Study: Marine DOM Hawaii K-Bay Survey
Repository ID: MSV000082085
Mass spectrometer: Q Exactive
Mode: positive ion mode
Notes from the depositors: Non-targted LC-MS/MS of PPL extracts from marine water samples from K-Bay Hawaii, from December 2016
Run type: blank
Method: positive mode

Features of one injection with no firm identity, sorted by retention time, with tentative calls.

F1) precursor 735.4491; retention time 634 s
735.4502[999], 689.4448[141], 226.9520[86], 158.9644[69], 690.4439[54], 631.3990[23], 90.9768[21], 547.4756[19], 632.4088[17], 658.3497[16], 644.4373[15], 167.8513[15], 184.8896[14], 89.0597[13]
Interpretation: Mass differences fit CH2O2 to 689.4448.

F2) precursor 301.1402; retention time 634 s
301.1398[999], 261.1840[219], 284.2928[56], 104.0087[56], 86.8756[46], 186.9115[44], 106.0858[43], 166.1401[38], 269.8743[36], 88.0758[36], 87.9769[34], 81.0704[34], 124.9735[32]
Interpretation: The ion is C16H22NaO4+. This scan alone may not settle the call.

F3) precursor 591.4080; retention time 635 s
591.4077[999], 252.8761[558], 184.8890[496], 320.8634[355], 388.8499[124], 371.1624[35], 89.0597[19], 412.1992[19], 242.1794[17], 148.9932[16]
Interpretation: The ion is C29H60NaO10+. This ion alone may not settle the call. Some main peaks are unassigned, so the spectrum may be mixed.

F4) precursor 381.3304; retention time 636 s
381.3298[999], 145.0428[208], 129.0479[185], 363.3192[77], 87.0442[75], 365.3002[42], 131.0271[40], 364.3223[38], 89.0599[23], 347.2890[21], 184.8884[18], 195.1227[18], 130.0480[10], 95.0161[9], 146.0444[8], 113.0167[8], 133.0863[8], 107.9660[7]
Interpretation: Mass differences fit H2O to 363.3192.

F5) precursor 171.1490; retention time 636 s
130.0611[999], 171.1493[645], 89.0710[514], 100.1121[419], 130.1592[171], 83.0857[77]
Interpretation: C9H19N2O+; most likely C9H18N2O as [M+H]+. No structure assigned.

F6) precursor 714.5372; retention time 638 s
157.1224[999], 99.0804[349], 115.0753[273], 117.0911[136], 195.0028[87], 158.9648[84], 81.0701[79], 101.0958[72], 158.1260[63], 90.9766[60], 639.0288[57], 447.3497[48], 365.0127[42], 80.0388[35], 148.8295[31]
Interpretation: Best ion formula, uncertain: C36H76NO12+. (p = 0.69).
Peak assignments: m/z 157.1224 C9H17O2+; m/z 117.0911 C6H13O2+; m/z 115.0753 C6H11O2+; m/z 101.0958 C6H13O+; m/z 99.0804 C6H11O+; m/z 81.0701 C6H9+
Candidates for C36H72O12 [M+NH4]+, with the chance of each: C=CCOCC(C)OCC(C)OCC(C)OCC(C)OCC(C)OCC(C)OCC(C)OCC(C)OCC(C)OCC(C)OCC(C)O (in silico) 0.17; none of these 0.83

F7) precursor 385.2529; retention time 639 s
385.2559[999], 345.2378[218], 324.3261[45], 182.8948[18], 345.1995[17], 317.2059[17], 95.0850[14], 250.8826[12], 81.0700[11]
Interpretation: Unknown.

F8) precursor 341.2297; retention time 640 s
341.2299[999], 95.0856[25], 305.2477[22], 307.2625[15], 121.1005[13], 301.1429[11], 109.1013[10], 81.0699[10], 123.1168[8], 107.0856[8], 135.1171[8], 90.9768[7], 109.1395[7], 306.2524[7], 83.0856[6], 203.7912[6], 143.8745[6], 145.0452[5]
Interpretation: Best ion formula, uncertain: C17H34NaO5+. (p = 0.71).
Peak assignments: m/z 341.2299 precursor; m/z 135.1171 C10H15+; m/z 123.1168 C9H15+; m/z 121.1005 C9H13+; m/z 109.1013 C8H13+; m/z 107.0856 C8H11+; m/z 95.0856 C7H11+; m/z 83.0856 C6H11+; m/z 81.0699 C6H9+

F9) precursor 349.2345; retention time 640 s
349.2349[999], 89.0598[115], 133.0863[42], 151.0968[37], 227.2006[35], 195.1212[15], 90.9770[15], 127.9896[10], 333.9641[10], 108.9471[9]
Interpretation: Formula candidates: C19H34NaO4+, score 0.08.

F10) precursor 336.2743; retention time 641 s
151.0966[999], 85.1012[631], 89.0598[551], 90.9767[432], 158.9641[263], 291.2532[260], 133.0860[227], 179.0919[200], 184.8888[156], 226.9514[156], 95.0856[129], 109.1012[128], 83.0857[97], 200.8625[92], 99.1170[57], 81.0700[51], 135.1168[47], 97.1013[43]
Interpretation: C17H38NO5+; most likely C17H34O5 as [M+NH4]+. No structure assigned. (p = 0.86).
Peak assignments: m/z 291.2532 C16H35O4+ loss of CH3NO; m/z 179.0919 C7H15O5+ loss of C10H23N; m/z 151.0966 C6H15O4+ loss of C11H23NO; m/z 135.1168 C10H15+; m/z 109.1012 C8H13+; m/z 99.1170 C7H15+; m/z 97.1013 C7H13+; m/z 95.0856 C7H11+; m/z 85.1012 C6H13+; m/z 83.0857 C6H11+; m/z 81.0700 C6H9+
Candidates for C17H34O5 [M+NH4]+, with the chance of each: CCCCCCCCCCOCCOCCOCCOC=O (in silico) 0.16; none of these 0.84

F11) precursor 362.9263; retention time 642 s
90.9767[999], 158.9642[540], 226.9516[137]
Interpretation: Reads as salt cluster ion (C5H5O10Na6+). (p = 0.94)

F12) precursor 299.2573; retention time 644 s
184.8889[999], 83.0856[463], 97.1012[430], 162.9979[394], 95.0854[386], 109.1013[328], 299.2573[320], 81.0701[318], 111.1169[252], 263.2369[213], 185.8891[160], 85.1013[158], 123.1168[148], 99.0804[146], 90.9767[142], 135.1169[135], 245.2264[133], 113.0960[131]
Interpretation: C18H35O3+; most likely C18H34O3 as [M+H]+. No structure assigned. This scan alone may not settle the call. (p = 0.72).
Peak assignments: m/z 299.2573 precursor; m/z 263.2369 C18H31O+ loss of 2 H2O; m/z 245.2264 C18H29+ loss of 3 H2O; m/z 135.1169 C10H15+ loss of C8H20O3; m/z 123.1168 C9H15+ loss of C9H20O3; m/z 113.0960 C7H13O+ loss of C11H22O2; m/z 111.1169 C8H15+ loss of C10H20O3; m/z 109.1013 C8H13+ loss of C10H22O3; m/z 99.0804 C6H11O+; m/z 97.1012 C7H13+; m/z 95.0854 C7H11+; m/z 85.1013 C6H13+; m/z 83.0856 C6H11+; m/z 81.0701 C6H9+
Candidates for C18H34O3 [M+H]+, with the chance of each: FA 18:1+1O, CCCCCCCCC1OC1CCCCCCCC(=O)O 0.25; 10-Oxooctadecanoic acid, CCCCCCCCC(=O)CCCCCCCCC(=O)O 0.04; 12-Oxooctadecanoic acid, CCCCCCC(=O)CCCCCCCCCCC(=O)O 0.03; none of these 0.68

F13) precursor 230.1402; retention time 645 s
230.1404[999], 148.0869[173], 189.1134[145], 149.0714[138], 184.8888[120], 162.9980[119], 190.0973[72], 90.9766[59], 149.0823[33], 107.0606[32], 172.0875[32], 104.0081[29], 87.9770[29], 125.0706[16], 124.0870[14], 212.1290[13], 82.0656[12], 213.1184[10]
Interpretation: Best ion formula, uncertain: C12H16N5+.

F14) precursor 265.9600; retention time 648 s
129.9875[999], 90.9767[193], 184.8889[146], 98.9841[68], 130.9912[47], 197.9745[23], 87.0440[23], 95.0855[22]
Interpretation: Reads as inorganic or metal-containing ion. (p = 0.80)

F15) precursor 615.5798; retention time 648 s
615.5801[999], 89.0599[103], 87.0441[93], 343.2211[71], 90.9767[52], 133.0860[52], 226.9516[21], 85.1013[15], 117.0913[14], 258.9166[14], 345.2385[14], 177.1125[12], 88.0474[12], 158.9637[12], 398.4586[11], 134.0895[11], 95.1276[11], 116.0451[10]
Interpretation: [M+Na]+ of C38H76N2O2; a weak lead is CCCCCCCCCCCCCCCCCC(=O)NCCNC(=O)CCCCCCCCCCCCCCCCC or something close to it. This ion alone may not settle the call. (p = 0.64).
Peak assignments: m/z 615.5801 precursor; m/z 117.0913 C6H13O2+; m/z 87.0441 C4H7O2+; m/z 85.1013 C6H13+

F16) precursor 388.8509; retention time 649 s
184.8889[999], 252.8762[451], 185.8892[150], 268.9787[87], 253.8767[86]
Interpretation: Reads as inorganic or metal-containing ion. (p = 0.80)

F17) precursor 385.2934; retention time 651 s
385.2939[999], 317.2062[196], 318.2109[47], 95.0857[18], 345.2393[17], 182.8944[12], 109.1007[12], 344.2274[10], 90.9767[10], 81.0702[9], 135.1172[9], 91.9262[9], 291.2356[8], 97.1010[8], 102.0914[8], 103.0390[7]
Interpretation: Best ion formula, uncertain: C20H42NaO5+. This ion alone may not settle the call.

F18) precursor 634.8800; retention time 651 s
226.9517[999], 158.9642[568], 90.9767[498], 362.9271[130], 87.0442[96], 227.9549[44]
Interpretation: Reads as inorganic or metal-containing ion. (p = 0.80)

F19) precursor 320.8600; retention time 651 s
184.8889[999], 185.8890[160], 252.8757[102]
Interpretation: Reads as inorganic or metal-containing ion. (p = 0.80)

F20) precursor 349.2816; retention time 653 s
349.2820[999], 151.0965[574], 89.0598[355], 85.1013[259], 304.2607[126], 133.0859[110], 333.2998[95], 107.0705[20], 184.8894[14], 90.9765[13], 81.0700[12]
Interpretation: Mass differences fit CH3NO to 304.2607.

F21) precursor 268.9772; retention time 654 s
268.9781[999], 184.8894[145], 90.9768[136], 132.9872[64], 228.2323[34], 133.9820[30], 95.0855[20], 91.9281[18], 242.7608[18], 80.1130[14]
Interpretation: Reads as inorganic or metal-containing ion. (p = 0.80)

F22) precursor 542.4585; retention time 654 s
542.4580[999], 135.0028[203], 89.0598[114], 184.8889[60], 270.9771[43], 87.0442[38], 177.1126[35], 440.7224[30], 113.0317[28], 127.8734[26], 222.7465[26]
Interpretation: No confident match or formula.

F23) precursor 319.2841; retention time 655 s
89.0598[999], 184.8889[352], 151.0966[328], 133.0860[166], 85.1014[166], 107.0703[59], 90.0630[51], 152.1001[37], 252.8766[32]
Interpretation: [M+H]+ of C18H38O4; a weak lead is Triethylene Glycol Monododecyl Ether, CCCCCCCCCCCCOCCOCCOCCO or something close to it. Class: Organooxygen compounds. (p = 0.69).
Peak assignments: m/z 151.0966 C6H15O4+ loss of C12H24; m/z 107.0703 C4H11O3+; m/z 85.1014 C6H13+
Candidates for C18H38O4 [M+H]+, with the chance of each: Triethylene Glycol Monododecyl Ether, CCCCCCCCCCCCOCCOCCOCCO 0.69; none of these 0.31

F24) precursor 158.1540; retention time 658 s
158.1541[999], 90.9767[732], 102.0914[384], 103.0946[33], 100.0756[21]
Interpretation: C9H20NO+; most likely C9H19NO as [M+H]+. No structure assigned.

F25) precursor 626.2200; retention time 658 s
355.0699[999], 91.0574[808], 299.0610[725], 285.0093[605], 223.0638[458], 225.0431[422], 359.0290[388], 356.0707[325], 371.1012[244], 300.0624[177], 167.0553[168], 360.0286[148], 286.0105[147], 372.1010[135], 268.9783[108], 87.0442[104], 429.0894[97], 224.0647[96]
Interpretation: Reads as siloxane background ion. (p = 0.95)
